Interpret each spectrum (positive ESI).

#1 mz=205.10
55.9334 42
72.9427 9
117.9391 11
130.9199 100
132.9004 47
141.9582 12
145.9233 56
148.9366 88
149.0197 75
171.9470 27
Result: Reads as inorganic or metal-containing ion. Confidence 0.80. Eluted at 19.8 min.

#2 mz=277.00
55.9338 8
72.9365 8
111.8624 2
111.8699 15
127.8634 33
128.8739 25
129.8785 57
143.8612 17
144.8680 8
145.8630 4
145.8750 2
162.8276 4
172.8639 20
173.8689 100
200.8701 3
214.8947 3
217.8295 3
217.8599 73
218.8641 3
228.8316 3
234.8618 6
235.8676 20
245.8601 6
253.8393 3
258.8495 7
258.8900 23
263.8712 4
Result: Reads as inorganic or metal-containing ion. Confidence 0.80. Eluted at 19.8 min.

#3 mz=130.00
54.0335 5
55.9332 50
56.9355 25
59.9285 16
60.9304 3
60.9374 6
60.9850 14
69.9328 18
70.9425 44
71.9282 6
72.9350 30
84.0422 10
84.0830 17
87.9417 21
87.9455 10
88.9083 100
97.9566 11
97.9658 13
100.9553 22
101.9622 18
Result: Reads as inorganic or metal-containing ion. Confidence 0.80. Eluted at 19.8 min.

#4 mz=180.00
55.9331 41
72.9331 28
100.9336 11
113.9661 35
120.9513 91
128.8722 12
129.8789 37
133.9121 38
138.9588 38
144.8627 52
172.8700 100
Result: Reads as inorganic or metal-containing ion. A better scan would help confirm this. Confidence 0.78. Eluted at 19.8 min.

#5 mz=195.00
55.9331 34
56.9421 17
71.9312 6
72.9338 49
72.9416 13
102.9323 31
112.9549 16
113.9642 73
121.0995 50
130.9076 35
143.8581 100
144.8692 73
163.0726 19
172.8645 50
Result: Reads as inorganic or metal-containing ion. Confidence 0.80. Eluted at 19.8 min.

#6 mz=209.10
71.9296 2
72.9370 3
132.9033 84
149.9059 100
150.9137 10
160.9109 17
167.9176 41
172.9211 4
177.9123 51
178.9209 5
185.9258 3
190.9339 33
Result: Reads as inorganic or metal-containing ion. Confidence 0.80. Eluted at 19.8 min.

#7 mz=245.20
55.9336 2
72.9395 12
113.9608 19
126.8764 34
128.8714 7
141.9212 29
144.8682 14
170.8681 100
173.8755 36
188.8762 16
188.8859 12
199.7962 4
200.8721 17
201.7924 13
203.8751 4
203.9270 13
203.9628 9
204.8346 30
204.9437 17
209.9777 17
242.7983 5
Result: Reads as inorganic or metal-containing ion. A better scan would help confirm this. Confidence 0.78. Eluted at 19.8 min.

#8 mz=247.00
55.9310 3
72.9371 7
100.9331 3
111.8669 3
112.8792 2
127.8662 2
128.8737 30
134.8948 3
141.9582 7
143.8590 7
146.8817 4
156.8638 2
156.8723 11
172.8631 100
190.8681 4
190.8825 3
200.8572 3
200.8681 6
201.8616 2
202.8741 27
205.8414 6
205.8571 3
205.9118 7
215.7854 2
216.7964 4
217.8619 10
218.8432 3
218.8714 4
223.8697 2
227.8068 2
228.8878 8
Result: Reads as inorganic or metal-containing ion. Confidence 0.80. Eluted at 19.8 min.

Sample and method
Species: Mus musculus
MS platform: ABI Sciex 5600 TripleTOF
Preparation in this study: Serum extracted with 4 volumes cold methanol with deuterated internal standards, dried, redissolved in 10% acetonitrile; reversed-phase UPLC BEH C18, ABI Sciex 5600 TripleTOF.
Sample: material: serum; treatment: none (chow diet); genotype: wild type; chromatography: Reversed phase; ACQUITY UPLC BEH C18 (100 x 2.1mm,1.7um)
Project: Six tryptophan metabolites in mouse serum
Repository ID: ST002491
